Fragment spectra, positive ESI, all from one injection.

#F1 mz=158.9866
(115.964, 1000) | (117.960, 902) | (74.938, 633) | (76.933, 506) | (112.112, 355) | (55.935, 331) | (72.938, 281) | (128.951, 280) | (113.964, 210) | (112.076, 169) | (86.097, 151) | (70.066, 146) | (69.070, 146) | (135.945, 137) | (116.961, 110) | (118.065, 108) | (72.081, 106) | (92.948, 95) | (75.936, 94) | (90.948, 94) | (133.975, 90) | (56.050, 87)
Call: Reads as inorganic or metal-containing ion. Retention time: 365 s.

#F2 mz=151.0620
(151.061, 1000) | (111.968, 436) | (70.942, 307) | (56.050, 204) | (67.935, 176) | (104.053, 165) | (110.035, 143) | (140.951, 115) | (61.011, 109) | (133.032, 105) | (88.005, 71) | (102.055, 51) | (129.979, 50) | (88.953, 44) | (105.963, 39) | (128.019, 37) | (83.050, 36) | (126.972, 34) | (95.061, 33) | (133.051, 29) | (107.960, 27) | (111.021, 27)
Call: Best ion formula, uncertain: C6H7N4O+. Much of the strong signal is not assigned to this ion. Retention time: 365 s.

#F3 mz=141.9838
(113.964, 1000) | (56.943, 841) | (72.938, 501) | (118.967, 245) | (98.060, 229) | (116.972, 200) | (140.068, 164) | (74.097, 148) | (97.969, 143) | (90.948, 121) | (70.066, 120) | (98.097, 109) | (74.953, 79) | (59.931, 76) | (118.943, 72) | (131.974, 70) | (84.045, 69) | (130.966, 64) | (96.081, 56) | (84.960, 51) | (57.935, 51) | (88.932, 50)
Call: Reads as inorganic or metal-containing ion. Retention time: 365 s.

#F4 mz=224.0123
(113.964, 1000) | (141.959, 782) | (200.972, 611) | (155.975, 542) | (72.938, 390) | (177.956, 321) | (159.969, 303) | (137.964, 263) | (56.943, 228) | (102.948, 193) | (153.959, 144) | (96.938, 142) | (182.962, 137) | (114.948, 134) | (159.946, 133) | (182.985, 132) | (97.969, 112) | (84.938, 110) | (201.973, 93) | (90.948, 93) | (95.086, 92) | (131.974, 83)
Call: Reads as inorganic or metal-containing ion. Retention time: 366 s.

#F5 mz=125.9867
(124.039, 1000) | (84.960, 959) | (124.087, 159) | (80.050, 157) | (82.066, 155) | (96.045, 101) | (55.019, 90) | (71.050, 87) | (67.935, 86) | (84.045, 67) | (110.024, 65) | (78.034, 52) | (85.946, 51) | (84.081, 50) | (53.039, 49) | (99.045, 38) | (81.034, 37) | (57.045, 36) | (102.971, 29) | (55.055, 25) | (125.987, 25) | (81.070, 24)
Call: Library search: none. No confident formula. Retention time: 366 s.

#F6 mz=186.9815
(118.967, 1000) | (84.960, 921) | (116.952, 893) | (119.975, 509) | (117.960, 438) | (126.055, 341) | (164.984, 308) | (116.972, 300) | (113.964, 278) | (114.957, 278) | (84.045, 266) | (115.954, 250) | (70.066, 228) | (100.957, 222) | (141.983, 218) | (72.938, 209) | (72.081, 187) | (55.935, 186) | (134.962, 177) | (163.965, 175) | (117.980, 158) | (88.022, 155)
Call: Reads as inorganic or metal-containing ion. Retention time: 366 s.

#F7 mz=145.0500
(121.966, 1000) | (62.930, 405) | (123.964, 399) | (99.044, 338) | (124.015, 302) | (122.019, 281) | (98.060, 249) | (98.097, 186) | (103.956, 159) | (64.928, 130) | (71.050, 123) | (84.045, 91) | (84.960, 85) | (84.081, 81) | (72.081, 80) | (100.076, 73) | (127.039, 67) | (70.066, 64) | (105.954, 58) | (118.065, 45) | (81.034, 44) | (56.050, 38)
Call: Composition C6H9O4+; not identified further. Much of the strong signal is not assigned to this ion. Retention time: 366 s.

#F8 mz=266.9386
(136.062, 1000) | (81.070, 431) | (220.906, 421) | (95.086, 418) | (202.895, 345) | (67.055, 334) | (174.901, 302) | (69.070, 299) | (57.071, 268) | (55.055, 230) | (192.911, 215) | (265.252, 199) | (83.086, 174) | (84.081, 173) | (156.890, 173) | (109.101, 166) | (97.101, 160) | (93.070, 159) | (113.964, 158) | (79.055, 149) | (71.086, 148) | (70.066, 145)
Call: Reads as inorganic or metal-containing ion. This scan alone may not settle the call. Retention time: 366 s.

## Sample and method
Source: Mus musculus
Instrument: Q Exactive Plus
Preparation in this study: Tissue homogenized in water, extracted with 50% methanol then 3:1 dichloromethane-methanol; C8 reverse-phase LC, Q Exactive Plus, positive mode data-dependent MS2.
Sample: time: 10 days of treatment; health: acute Chagas disease (T. cruzi infected); intestine segment position: B; treatment: carnitine; material: large intestine tissue
Dataset: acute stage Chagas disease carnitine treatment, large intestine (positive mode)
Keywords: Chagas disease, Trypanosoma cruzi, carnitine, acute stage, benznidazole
